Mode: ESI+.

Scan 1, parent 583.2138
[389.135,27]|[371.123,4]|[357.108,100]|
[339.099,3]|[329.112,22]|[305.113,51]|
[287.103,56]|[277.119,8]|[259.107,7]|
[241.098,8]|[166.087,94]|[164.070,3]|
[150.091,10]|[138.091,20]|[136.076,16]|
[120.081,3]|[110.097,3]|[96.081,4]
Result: Ranked ion formulas (unconfirmed): C18H39N4O15S+ 0.51. Assuming C18H39N4O15S+: peaks explained: 389.135 C11H25N4O9S+, 357.108 C10H21N4O8S+, 329.112 C9H21N4O7S+, 305.113 C7H21N4O7S+, 166.087 C9H12NO2+, 138.091 C8H12NO+. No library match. RT 2.5 min.

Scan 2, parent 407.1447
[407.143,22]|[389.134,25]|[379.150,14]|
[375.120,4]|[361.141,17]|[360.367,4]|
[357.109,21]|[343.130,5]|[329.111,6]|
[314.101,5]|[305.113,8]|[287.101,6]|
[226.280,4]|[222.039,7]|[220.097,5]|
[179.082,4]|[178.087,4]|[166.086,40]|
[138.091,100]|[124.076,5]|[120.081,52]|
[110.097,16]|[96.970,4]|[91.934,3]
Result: Precursor loses H2O to 389.134, CO to 379.150. Ranked ion formulas (unconfirmed): C19H23N2O8+ 0.84. If right, neutral C19H22N2O8, [M+H]+. Assuming C19H23N2O8+: fragment formulas: 138.091 C8H12NO+, 120.081 C8H10N+. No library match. RT 2.5 min.

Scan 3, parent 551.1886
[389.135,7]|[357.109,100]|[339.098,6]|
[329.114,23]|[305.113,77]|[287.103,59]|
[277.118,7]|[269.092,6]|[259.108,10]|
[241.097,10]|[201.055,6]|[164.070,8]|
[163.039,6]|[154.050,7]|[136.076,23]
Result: Fragments: 357.109 C18H17N2O6+, 305.113 C15H17N2O5+. Ion C25H31N2O12+, likely [M+H]+ of C25H30N2O12; structure open. (p = 0.86). RT 2.6 min.

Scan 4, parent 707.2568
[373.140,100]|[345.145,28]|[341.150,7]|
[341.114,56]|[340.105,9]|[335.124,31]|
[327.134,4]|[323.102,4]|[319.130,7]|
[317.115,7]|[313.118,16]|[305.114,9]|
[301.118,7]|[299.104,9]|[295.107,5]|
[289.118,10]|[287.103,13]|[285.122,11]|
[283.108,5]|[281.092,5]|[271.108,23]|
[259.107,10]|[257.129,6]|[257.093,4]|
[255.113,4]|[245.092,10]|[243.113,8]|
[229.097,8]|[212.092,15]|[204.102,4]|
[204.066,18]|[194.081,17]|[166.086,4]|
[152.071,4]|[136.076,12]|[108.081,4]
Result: Fragment formulas: 373.140 C19H21N2O6+, 345.145 C18H21N2O5+, 341.114 C18H17N2O5+, 335.124 C16H19N2O6+. Ion formula probably C35H39N4O12+. (p = 0.51). RT 2.6 min.

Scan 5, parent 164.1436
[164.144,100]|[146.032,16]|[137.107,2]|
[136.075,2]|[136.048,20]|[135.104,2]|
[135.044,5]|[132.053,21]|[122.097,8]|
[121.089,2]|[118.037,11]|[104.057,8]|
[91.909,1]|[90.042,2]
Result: Precursor loses C3H6 to 122.097. By mass alone: 122.097 C8H12N+. No formula scored well. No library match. RT 2.7 min.

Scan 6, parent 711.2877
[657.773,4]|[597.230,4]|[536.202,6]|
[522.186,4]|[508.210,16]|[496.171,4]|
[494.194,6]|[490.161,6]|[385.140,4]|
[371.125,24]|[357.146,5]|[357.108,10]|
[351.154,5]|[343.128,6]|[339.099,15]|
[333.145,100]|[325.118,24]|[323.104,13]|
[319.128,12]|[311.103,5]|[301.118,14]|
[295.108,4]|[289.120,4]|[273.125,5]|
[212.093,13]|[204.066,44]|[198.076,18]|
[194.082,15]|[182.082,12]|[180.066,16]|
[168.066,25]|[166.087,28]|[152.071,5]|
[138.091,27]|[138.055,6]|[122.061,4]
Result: Ion formula probably C35H43N4O12+. This ion alone may not settle the call. (p = 0.65). RT 2.7 min.

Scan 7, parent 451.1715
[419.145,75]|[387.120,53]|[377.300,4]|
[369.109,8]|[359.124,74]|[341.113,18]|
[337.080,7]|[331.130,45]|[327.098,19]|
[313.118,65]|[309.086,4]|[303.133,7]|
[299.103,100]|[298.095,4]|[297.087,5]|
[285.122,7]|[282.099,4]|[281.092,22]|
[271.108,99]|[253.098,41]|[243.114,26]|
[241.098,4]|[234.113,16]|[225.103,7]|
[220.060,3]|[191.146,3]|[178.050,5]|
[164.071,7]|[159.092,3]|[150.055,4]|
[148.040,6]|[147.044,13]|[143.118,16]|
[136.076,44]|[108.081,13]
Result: Precursor loses CH4O to 419.145, C6H12O6 to 271.108. Assigned ions: 419.145 C20H23N2O8+, 359.124 C18H19N2O6+, 299.103 C16H15N2O4+, 271.108 C15H15N2O3+. Ion C21H27N2O9+, likely [M+H]+ of C21H26N2O9; structure open. (p = 0.85). RT 2.7 min.

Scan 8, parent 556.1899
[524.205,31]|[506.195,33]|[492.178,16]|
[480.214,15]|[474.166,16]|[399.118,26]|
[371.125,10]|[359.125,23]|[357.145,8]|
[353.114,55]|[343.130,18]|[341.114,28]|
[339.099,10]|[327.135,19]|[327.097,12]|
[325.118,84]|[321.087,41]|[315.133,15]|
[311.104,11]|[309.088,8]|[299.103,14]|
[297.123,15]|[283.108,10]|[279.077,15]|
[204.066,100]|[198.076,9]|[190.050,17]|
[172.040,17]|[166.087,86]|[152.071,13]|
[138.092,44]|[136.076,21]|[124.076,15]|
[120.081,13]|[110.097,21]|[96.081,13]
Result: By mass alone: 166.087 C9H12NO2+, 138.092 C8H12NO+, 110.097 C7H12N+. No formula scored well. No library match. RT 2.7 min.

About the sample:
Sample origin: Cucumis melo
Instrument: q-exactive
Treatment: seed bacterization with Bacillus subtilis 3610
Time: 45 days plant
Material: leaf
Data set: Bacterized plants 2 - control and 3610
Repository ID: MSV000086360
